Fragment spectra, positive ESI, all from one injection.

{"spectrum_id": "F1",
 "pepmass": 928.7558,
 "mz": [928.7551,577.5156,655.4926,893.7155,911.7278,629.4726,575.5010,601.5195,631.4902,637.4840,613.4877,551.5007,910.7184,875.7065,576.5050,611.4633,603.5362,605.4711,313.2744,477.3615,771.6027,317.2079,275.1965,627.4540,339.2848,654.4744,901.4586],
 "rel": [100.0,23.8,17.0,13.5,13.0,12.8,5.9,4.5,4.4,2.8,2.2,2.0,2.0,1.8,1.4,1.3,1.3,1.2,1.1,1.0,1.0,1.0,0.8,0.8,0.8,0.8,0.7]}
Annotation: Ion formula probably C57H102NO8+. Another ion of the same compound would help confirm this. Retention time: 9.0 min.

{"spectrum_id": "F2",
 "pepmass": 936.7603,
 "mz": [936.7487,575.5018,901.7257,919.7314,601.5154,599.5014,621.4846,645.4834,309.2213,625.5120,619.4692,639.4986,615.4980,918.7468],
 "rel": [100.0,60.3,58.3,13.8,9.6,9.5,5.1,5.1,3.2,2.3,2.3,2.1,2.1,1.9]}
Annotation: Ion formula probably C59H102NO7+. Retention time: 9.1 min.
Peak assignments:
  901.7257 = C59H97O6+ (H2O + NH3 lost)
  599.5014 = C39H67O4+
  575.5018 = C37H67O4+
  309.2213 = C22H29O+

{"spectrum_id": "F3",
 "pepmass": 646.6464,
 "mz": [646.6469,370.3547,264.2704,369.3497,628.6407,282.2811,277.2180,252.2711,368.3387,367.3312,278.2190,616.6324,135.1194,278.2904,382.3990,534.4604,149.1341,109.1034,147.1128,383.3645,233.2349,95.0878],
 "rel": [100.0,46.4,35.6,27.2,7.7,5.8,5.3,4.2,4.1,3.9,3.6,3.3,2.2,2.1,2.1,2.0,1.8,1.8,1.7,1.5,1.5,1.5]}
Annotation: The ion is C43H84NO2+. This scan alone may not settle the call. Retention time: 9.1 min.

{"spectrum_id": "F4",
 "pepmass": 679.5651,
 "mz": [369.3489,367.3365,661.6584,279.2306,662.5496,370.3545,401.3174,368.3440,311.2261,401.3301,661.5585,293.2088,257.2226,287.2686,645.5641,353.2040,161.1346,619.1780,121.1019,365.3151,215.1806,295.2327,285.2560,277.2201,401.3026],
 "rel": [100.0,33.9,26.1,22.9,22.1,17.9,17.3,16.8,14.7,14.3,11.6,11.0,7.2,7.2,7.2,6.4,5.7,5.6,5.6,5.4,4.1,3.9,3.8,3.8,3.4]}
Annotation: Ion formula probably C45H75O4+. This scan alone may not settle the call. Retention time: 9.1 min.

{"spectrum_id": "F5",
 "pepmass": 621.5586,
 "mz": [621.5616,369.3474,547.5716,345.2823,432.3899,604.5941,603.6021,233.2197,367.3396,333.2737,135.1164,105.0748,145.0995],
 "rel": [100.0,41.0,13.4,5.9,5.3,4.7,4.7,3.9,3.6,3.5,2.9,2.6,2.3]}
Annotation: Ion formula probably C43H73O2+. Retention time: 9.1 min.

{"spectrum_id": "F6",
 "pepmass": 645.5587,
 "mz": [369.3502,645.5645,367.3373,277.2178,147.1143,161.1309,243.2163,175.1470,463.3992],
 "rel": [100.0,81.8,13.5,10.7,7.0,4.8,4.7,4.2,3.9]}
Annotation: A weak lead: CE 18:4, C45H72O2, [M+H]+. Confidence 0.59. Retention time: 9.1 min.
Peak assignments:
  645.5645 = C45H73O2+ precursor
  369.3502 = C27H45+
  367.3373 = C27H43+
  277.2178 = C18H29O2+

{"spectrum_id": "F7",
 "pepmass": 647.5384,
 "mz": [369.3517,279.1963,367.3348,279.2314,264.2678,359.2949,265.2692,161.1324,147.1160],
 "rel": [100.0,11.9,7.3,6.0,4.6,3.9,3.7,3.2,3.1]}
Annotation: Tentatively CCCCCCCCCCOc1ccc(C(=O)OC2CCC3(C)C(=CCC4C3CCC3(C)C(C(C)CCCC(C)C)CCC43)C2)cc1 or a related isomer (C44H70O3, [M+H]+). Confidence 0.51. Retention time: 9.2 min.
Structure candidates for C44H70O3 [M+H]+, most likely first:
  CCCCCCCCCCOc1ccc(C(=O)OC2CCC3(C)C(=CCC4C3CCC3(C)C(C(C)CCCC(C)C)CCC43)C2)cc1: 26%
  CC(C)CCCC(C)C1CCC2C3CC=C4CC(OC(=O)CCCCCCCCCCOc5ccccc5)CCC4(C)C3CCC12C (in silico): 4%
  CC(C)CCCC(C)C1CCC2C3CC=C4CC(OC(=O)CCc5cc(C(C)(C)C)c(O)c(C(C)(C)C)c5)CCC4(C)C3CCC12C (in silico): 3%
  none of these: 67%
Peak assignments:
  369.3517 = C27H45+
  367.3348 = C27H43+
  279.2314 = C18H31O2+
  279.1963 = C17H27O3+

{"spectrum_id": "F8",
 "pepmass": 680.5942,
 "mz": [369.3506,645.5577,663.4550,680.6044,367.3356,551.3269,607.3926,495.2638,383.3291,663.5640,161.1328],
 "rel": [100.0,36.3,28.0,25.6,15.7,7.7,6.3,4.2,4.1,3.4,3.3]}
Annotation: C45H78NO3+; most likely C45H74O3 as [M+NH4]+. No structure assigned. Confidence 0.99. Retention time: 9.2 min.
Peak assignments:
  680.6044 = C45H78NO3+ precursor
  645.5577 = C45H73O2+ (H2O + NH3 lost)
  383.3291 = C27H43O+
  369.3506 = C27H45+
  367.3356 = C27H43+

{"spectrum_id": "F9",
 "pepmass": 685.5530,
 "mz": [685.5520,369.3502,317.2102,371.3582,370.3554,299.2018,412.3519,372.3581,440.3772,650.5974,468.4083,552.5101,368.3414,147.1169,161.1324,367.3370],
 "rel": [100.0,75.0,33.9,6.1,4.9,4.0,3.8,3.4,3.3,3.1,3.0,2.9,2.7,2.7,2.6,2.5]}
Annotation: Ion formula probably C47H73O3+. Another ion of the same compound would help confirm this. Confidence 0.69. Retention time: 9.2 min.
Peak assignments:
  685.5520 = C47H73O3+ precursor
  369.3502 = C27H45+
  317.2102 = C20H29O3+
  299.2018 = C20H27O2+

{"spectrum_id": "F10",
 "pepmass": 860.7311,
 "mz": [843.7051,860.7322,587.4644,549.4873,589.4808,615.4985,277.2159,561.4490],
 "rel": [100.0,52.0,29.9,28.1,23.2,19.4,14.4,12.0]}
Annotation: Ion formula probably C53H98NO7+. Retention time: 9.2 min.
Peak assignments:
  860.7322 = C53H98NO7+ precursor
  843.7051 = C53H95O7+ (NH3 lost)
  615.4985 = C39H67O5+
  589.4808 = C37H65O5+
  587.4644 = C37H63O5+
  561.4490 = C35H61O5+
  549.4873 = C35H65O4+
  277.2159 = C18H29O2+

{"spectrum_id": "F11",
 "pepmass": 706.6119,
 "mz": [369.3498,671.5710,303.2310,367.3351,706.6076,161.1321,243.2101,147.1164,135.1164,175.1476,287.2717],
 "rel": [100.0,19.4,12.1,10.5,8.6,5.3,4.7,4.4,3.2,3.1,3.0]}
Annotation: The ion is C47H80NO3+. Retention time: 9.2 min.

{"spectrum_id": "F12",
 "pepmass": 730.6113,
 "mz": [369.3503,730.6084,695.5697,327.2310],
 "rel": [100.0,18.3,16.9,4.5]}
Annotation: Likely the lipid CE 22:6;O (C49H76O3, [M+NH4]+). Confidence 0.85. Retention time: 9.2 min.
Peak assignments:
  730.6084 = C49H80NO3+ precursor
  369.3503 = C27H45+
  327.2310 = C22H31O2+

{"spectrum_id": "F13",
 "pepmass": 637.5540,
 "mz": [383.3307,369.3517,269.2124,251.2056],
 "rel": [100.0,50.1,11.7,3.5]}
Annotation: Ion formula probably C43H73O3+. Another ion of the same compound would help confirm this. Confidence 0.73. Retention time: 9.2 min.
Peak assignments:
  383.3307 = C27H43O+
  369.3517 = C27H45+
  269.2124 = C16H29O3+

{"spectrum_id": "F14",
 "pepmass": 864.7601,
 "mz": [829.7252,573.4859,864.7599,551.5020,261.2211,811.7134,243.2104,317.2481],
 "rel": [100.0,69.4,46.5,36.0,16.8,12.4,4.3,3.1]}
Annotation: C53H102NO7+; most likely C53H98O7 as [M+NH4]+. No structure assigned. Confidence 0.80. Retention time: 9.3 min.
Peak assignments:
  864.7599 = C53H102NO7+ precursor
  829.7252 = C53H97O6+ (H2O + NH3 lost)
  551.5020 = C35H67O4+
  261.2211 = C18H29O+
  243.2104 = C18H27+

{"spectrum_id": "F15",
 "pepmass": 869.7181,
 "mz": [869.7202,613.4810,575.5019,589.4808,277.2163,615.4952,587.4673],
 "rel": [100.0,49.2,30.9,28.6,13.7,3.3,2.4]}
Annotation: Ion formula probably C55H97O7+. Retention time: 9.3 min.
Peak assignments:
  869.7202 = C55H97O7+ precursor
  613.4810 = C39H65O5+
  589.4808 = C37H65O5+
  587.4673 = C37H63O5+
  575.5019 = C37H67O4+
  277.2163 = C18H29O2+

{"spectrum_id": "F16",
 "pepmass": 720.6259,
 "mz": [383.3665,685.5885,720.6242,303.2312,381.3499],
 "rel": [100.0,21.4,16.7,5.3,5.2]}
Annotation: C48H82NO3+; most likely C48H78O3 as [M+NH4]+. No structure assigned. Confidence 0.89. Retention time: 9.4 min.
Peak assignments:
  720.6242 = C48H82NO3+ precursor
  383.3665 = C28H47+
  381.3499 = C28H45+
  303.2312 = C20H31O2+

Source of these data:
Sample origin: Rattus norvegicus
This injection: material: plasma; method: reversed phase LC-QTOF; time: 52 weeks of diet; treatment: ad libitum feeding; feeding state: Fast; genotype: low capacity runner
Dataset: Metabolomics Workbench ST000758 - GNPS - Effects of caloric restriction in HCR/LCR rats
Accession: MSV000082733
